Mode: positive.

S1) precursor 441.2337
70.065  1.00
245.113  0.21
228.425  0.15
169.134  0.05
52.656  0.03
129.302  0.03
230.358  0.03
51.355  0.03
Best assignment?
Ion C20H33N4O7+, likely [M+H]+ of C20H32N4O7; structure open. Class: Polypeptides. Elutes at 6.7 min. Energy setting: 50.
Candidates for C20H32N4O7 [M+H]+, with the chance of each: 0.16 CC(C)C(NC(=O)C1CCCN1)C(=O)N1CCCC1C(=O)NC(CCC(=O)O)C(=O)O (in silico) | 0.03 CC(C)C(N)C(=O)N1CCCC1C(=O)N1CCCC1C(=O)NC(CCC(=O)O)C(=O)O (in silico) | 0.81 other

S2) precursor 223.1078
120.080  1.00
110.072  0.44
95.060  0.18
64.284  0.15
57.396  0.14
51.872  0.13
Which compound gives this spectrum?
Tentatively Glycyl-phenylalanine, NCC(=O)NC(Cc1ccccc1)C(=O)O or a related isomer (C11H14N2O3, [M+H]+). This scan alone may not settle the call. Elutes at 7.2 min. Energy setting: 50.
Candidates for C11H14N2O3 [M+H]+, with the chance of each: 0.68 Glycyl-phenylalanine, NCC(=O)NC(Cc1ccccc1)C(=O)O | 0.32 other

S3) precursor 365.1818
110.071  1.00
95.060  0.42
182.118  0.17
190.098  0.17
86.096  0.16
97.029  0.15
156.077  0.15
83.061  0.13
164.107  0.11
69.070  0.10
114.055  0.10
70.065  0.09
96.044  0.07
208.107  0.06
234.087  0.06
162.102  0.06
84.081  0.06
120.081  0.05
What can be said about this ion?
Main product ions: 110.071 C5H8N3+, 95.060 C5H7N2+. Ion formula probably C17H25N4O5+. Elutes at 7.4 min. Energy setting: 50.

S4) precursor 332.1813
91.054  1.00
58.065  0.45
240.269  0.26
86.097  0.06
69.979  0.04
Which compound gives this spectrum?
Ion C14H26N3O6+, likely [M+H]+ of C14H25N3O6; structure open. Class: Polypeptides. This scan alone may not settle the call. The spectrum may be mixed. Elutes at 8.0 min. Energy setting: 50.
Candidates for C14H25N3O6 [M+H]+, with the chance of each: 0.25 Ile-Ala-Glu, CCC(C)C(N)C(=O)NC(C)C(=O)NC(CCC(=O)O)C(=O)O | 0.11 Ala-Ile-Glu, CCC(C)C(NC(=O)C(C)N)C(=O)NC(CCC(=O)O)C(=O)O | 0.64 other

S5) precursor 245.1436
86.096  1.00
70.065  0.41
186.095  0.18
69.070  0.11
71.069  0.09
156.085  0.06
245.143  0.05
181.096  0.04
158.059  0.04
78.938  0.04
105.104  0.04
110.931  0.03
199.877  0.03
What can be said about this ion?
Ion C9H18N5O3+, likely [M+H]+ of C9H17N5O3; structure open. Class: Carboxylic acids and derivatives. What was isolated is the M+1 isotope of that ion. The spectrum may be mixed. Elutes at 9.0 min. Energy setting: 50.

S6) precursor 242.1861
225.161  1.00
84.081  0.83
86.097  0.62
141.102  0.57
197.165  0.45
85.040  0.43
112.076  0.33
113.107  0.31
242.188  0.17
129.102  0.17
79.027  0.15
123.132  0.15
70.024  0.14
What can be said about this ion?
Precursor loses NH3 to 225.161, CH3NO to 197.165. Ion C12H24N3O2+, likely [M+H]+ of C12H23N3O2; structure open. Elutes at 9.4 min. Energy setting: 50.
Candidates for C12H23N3O2 [M+H]+, with the chance of each: 0.23 3-(4-aminobutyl)-6-(2-methylpropyl)piperazine-2,5-dione, CC(C)CC1NC(=O)C(CCCCN)NC1=O | 0.04 3-(4-aminobutyl)-6-[(2S)-butan-2-yl]piperazine-2,5-dione, CCC(C)C1NC(=O)C(CCCCN)NC1=O (in silico) | 0.73 other

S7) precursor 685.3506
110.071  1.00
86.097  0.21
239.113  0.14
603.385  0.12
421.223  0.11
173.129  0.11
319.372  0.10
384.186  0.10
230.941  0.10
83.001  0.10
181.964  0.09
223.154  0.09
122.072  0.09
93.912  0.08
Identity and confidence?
Ion C29H49N8O11+, likely [M+H]+ of C29H48N8O11; structure open. Elutes at 9.4 min. Energy setting: 50.

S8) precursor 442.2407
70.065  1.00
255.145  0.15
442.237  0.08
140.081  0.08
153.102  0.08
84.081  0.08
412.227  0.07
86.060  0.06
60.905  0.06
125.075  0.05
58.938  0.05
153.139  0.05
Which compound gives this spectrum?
Low-mass fragments fit 153.102 C8H13N2O+, 84.081 C5H10N+, 70.065 C4H8N+. Possible markers: 70.065 (proline immonium). Elutes at 9.7 min. Energy setting: 50.

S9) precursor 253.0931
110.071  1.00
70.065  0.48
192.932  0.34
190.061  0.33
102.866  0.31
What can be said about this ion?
Ion formula probably C10H13N4O4+. Elutes at 9.7 min. Energy setting: 50.

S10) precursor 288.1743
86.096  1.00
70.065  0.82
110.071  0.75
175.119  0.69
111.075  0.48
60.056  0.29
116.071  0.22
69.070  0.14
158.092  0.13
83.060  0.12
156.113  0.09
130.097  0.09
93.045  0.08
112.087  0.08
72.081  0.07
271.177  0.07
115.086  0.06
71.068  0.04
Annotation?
Ion C12H23N4O4+, likely [M+H]+ of C12H22N4O4; structure open. What was isolated is the M+1 isotope of that ion. The spectrum may be mixed. Elutes at 9.8 min. Energy setting: 50.

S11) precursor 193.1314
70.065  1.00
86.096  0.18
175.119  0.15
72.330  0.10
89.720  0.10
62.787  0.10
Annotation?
Ion formula probably C9H18N2NaO+. Another ion of the same compound would help confirm this. Elutes at 10.0 min. Energy setting: 50.

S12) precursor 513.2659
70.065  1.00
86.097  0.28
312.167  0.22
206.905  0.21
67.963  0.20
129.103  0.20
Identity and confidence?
Low-mass fragments fit 86.097 C5H12N+, 70.065 C4H8N+. Possible markers: 86.097 (leucine or isoleucine immonium), 70.065 (proline immonium). Elutes at 10.3 min. Energy setting: 50.

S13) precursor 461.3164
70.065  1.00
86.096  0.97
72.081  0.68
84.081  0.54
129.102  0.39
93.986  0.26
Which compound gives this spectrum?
Ion formula probably C21H42N5O6+. What was isolated is the M+1 isotope of that ion. Elutes at 10.5 min. Energy setting: 50.

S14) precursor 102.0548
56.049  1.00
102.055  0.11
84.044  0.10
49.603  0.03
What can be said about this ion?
Precursor loses H2O to 84.044, CH2O2 to 56.049. Peaks explained: 84.044 C4H6NO+, 56.049 C3H6N+. Composition C4H8NO2+; not identified further. May be an in-source fragment. Elutes at 10.7 min. Energy setting: 50.

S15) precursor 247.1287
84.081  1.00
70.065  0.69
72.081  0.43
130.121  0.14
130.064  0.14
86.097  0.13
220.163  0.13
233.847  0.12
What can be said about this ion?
Fragments: 86.097 C5H12N+, 84.081 C5H10N+, 72.081 C4H10N+, 70.065 C4H8N+. Ion C10H19N2O5+, likely [M+H]+ of C10H18N2O5; structure open. Class: Carboxylic acids and derivatives. Elutes at 10.8 min. Energy setting: 50.

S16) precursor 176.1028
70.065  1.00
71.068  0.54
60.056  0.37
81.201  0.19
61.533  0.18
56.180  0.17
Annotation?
Ion C6H14N3O3+, likely [M+H]+ of C6H13N3O3; structure open. Elutes at 10.9 min. Energy setting: 50.
Candidates for C6H13N3O3 [M+H]+, with the chance of each: 0.33 Citrulline, NC(=O)NCCCC(N)C(=O)O | 0.10 5-Guanidino-2-hydroxypentanoic acid, N=C(N)NCCCC(O)C(=O)O | 0.57 other

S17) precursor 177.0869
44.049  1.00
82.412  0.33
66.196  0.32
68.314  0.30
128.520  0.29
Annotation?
Composition C6H13N2O4+; not identified further. This scan alone may not settle the call. Much of the strong signal is not assigned to this ion. Elutes at 11.4 min. Energy setting: 50.

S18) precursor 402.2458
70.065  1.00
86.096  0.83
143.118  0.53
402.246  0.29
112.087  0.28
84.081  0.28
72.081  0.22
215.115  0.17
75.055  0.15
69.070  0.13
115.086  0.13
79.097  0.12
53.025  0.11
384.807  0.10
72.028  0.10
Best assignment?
Low-mass fragments fit 143.118 C7H15N2O+, 86.096 C5H12N+, 70.065 C4H8N+. Possible markers: 86.096 (leucine or isoleucine immonium), 70.065 (proline immonium). Elutes at 11.5 min. Energy setting: 50.

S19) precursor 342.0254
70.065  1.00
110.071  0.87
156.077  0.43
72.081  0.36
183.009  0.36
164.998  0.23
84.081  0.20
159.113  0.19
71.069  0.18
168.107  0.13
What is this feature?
Low-mass fragments fit 156.077 C6H10N3O2+, 110.071 C5H8N3+, 70.065 C4H8N+. Possible markers: 110.071 (histidine immonium), 70.065 (proline immonium). Elutes at 11.9 min. Energy setting: 50.

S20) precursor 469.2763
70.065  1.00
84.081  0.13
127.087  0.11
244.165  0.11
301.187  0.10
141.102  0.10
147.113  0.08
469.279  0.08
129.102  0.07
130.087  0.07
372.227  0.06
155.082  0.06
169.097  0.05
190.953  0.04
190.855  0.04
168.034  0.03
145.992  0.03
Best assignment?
Low-mass fragments fit 127.087 C6H11N2O+, 84.081 C5H10N+, 70.065 C4H8N+. Possible markers: 70.065 (proline immonium). Elutes at 12.0 min. Energy setting: 50.

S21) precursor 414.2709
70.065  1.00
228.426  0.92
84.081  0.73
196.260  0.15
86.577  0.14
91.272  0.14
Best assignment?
Fragment formulas: 84.081 C5H10N+, 70.065 C4H8N+. Ion formula probably C19H36N5O5+. Elutes at 12.1 min. Energy setting: 50.

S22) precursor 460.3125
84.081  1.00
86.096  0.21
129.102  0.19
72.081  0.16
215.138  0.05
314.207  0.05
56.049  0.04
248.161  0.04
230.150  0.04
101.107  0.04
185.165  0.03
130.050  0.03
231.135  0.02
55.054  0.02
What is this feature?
Ion C21H42N5O6+, likely [M+H]+ of C21H41N5O6; structure open. Elutes at 12.4 min. Energy setting: 50.
Candidates for C21H41N5O6 [M+H]+, with the chance of each: 0.08 CC(C)CC(NC(=O)C(NC(=O)C(N)CCCCN)C(C)C)C(=O)NC(C(=O)O)C(C)O (in silico) | 0.03 CCC(C)C(NC(=O)C(NC(=O)C(N)CCCCN)C(C)C)C(=O)NC(C(=O)O)C(C)O (in silico) | 0.89 other

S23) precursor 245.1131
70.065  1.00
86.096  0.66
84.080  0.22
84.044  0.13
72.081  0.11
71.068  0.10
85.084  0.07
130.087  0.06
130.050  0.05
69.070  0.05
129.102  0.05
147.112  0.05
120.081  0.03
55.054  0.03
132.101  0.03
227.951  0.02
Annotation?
Tentatively Prolylglutamic acid, O=C(O)CCC(NC(=O)C1CCCN1)C(=O)O or a related isomer (C10H16N2O5, [M+H]+). Class: Carboxylic acids and derivatives. The spectrum may be mixed. Elutes at 12.6 min. Energy setting: 50.
Candidates for C10H16N2O5 [M+H]+, with the chance of each: 0.62 Prolylglutamic acid, O=C(O)CCC(NC(=O)C1CCCN1)C(=O)O | 0.38 other

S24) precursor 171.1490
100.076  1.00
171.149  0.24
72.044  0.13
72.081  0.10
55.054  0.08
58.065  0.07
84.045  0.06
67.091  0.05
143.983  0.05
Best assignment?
Fragments: 100.076 C5H10NO+, 84.045 C4H6NO+, 72.081 C4H10N+, 72.044 C3H6NO+, 58.065 C3H8N+, 55.054 C4H7+. Ion C9H19N2O+, likely [M+H]+ of C9H18N2O; structure open. Elutes at 12.7 min. Energy setting: 50.
Candidates for C9H18N2O [M+H]+, with the chance of each: 0.11 N-(3-pyrrolidin-1-ylpropyl)acetamide, CC(=O)NCCCN1CCCC1 (in silico) | 0.89 other

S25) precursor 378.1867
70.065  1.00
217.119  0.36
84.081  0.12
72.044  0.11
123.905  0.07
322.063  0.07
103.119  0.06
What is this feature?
Low-mass fragments fit 84.081 C5H10N+, 72.044 C3H6NO+, 70.065 C4H8N+. Possible markers: 70.065 (proline immonium). Elutes at 12.9 min. Energy setting: 50.

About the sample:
Acquired on: Thermo Orbitrap Exploris 240
Run type: pooled QC
Sample: material: Bacterial cells
Study: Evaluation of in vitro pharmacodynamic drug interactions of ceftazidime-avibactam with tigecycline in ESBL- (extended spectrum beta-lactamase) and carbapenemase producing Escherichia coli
